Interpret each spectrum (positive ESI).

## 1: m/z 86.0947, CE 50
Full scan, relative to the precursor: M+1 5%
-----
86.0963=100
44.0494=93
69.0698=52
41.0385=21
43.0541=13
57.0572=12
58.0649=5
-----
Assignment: Ion C5H12N+, likely [M+H]+ of C5H11N; structure open. Confidence 0.83. Observed at 224 s.
Candidates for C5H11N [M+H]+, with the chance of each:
- Piperidine, C1CCNCC1 (0.11)
- something else (0.89)

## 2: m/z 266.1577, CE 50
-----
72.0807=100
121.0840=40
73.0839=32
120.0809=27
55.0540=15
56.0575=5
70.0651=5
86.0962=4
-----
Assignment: Small ions: 120.0809 C8H10N+, 72.0807 C4H10N+, 55.0540 C4H7+. Observed at 226 s.

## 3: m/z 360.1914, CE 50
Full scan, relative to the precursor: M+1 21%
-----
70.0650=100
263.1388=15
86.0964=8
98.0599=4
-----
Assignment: Likely Pro-Pro-Phe, O=C(O)C(Cc1ccccc1)NC(=O)C1CCCN1C(=O)C1CCCN1 or a close isomer (C19H25N3O4, [M+H]+). Confidence 0.73. Observed at 225 s.
Candidates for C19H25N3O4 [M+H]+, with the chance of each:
- Pro-Pro-Phe, O=C(O)C(Cc1ccccc1)NC(=O)C1CCCN1C(=O)C1CCCN1 (0.73)
- something else (0.27)

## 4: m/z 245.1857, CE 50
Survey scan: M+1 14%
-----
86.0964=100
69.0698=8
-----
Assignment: Tentatively H-Leu-Ile-OH, CCC(C)C(NC(=O)C(N)CC(C)C)C(=O)O or a related isomer (C12H24N2O3, [M+H]+). Confidence 0.58. Observed at 224 s.

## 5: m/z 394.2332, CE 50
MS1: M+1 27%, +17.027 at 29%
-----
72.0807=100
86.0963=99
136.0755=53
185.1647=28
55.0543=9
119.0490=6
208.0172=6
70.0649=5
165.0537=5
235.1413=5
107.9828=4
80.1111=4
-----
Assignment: Tentatively Leu-Val-Tyr, CC(C)CC(N)C(=O)NC(C(=O)NC(Cc1ccc(O)cc1)C(=O)O)C(C)C or a related isomer (C20H31N3O5, [M+H]+). Confidence 0.52. Observed at 224 s.
Candidates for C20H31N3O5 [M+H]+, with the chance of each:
- Leu-Val-Tyr, CC(C)CC(N)C(=O)NC(C(=O)NC(Cc1ccc(O)cc1)C(=O)O)C(C)C (0.41)
- Ile-Val-Tyr, CCC(C)C(N)C(=O)NC(C(=O)NC(Cc1ccc(O)cc1)C(=O)O)C(C)C (0.12)
- something else (0.47)

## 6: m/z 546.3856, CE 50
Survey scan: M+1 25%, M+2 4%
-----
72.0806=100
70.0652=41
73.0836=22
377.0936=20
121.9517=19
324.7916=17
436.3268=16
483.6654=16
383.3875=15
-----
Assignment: Small ions: 72.0806 C4H10N+, 70.0652 C4H8N+. Observed at 224 s.

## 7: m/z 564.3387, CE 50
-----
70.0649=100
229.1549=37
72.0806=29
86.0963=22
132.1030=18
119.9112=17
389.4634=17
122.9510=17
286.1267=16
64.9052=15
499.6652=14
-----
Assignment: Small ions: 86.0963 C5H12N+, 72.0806 C4H10N+, 70.0649 C4H8N+. Observed at 224 s.

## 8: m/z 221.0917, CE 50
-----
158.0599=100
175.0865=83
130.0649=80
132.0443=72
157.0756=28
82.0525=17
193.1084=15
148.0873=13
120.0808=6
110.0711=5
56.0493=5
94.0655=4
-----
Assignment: [M+H]+ of C11H12N2O3; best candidate, uncertain: Oxindolylalanine, NC(CC1C(=O)Nc2ccccc21)C(=O)O. Confidence 0.58. Observed at 223 s.
Candidates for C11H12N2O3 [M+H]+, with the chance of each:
- Oxindolylalanine, NC(CC1C(=O)Nc2ccccc21)C(=O)O (0.58)
- O=C(O)C1CC2c3ccccc3NOC2N1 (0.06)
- O=C(O)C1CC2(O)c3ccccc3NC2N1 (0.05)
- something else (0.31)

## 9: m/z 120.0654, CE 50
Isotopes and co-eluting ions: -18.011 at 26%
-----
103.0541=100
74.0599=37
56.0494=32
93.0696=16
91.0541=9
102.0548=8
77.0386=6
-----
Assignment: Composition C4H10NO3+; not identified further. Observed at 224 s.

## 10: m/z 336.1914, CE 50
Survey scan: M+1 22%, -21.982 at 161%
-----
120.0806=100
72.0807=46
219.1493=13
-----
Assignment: Ion C17H26N3O4+, likely [M+H]+ of C17H25N3O4; structure open. Confidence 1.00. Observed at 226 s.
Candidates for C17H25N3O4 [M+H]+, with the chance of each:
- Phe-Val-Ala, CC(NC(=O)C(NC(=O)C(N)Cc1ccccc1)C(C)C)C(=O)O (0.30)
- Val-Phe-Ala, CC(NC(=O)C(Cc1ccccc1)NC(=O)C(N)C(C)C)C(=O)O (0.09)
- Val-Ala-Phe, CC(NC(=O)C(N)C(C)C)C(=O)NC(Cc1ccccc1)C(=O)O (0.04)
- something else (0.57)

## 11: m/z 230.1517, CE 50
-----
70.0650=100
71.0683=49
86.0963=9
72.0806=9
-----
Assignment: Small ions: 86.0963 C5H12N+, 72.0806 C4H10N+, 70.0650 C4H8N+. The spectrum may be mixed. Observed at 225 s.

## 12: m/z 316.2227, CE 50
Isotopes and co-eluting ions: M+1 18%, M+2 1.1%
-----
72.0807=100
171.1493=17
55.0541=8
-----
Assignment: Likely CC(C)C(N)C(=O)NC(C(=O)NC(C(=O)O)C(C)C)C(C)C or a close isomer (C15H29N3O4, [M+H]+). Confidence 0.77. Observed at 224 s.
Candidates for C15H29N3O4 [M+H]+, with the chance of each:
- CC(C)C(N)C(=O)NC(C(=O)NC(C(=O)O)C(C)C)C(C)C (0.77)
- something else (0.23)

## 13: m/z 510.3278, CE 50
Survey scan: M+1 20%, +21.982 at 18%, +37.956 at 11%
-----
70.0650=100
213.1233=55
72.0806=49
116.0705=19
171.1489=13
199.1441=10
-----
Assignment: Tentatively CC(C)C(N)C(=O)NC(C(=O)NC(C(=O)N1CCCC1C(=O)N1CCCC1C(=O)O)C(C)C)C(C)C or a related isomer (C25H43N5O6, [M+H]+). Confidence 0.53. Observed at 224 s.
Candidates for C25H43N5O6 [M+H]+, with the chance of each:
- CC(C)C(N)C(=O)NC(C(=O)NC(C(=O)N1CCCC1C(=O)N1CCCC1C(=O)O)C(C)C)C(C)C (0.47)
- something else (0.53)

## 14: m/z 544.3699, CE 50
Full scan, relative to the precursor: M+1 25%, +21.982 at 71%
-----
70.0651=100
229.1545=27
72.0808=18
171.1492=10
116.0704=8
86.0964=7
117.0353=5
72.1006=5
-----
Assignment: Formula candidates: C26H50N5O7+ (score 0.28, explains 86%). Small ions: 171.1492 C9H19N2O+, 116.0704 C5H10NO2+, 86.0964 C5H12N+, 72.0808 C4H10N+, 70.0651 C4H8N+. Observed at 224 s.

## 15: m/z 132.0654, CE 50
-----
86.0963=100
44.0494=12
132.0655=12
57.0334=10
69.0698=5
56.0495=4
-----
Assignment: Composition C5H10NO3+; not identified further. Some main peaks are unassigned, so the spectrum may be mixed. The spectrum may be mixed. Observed at 224 s.

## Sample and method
Organism: Escherichia coli
MS platform: Thermo Orbitrap Exploris 240
Treatment: untreated growth control
Time: 0 h
Strain: clinical isolate
Material: culture supernatant
Dataset: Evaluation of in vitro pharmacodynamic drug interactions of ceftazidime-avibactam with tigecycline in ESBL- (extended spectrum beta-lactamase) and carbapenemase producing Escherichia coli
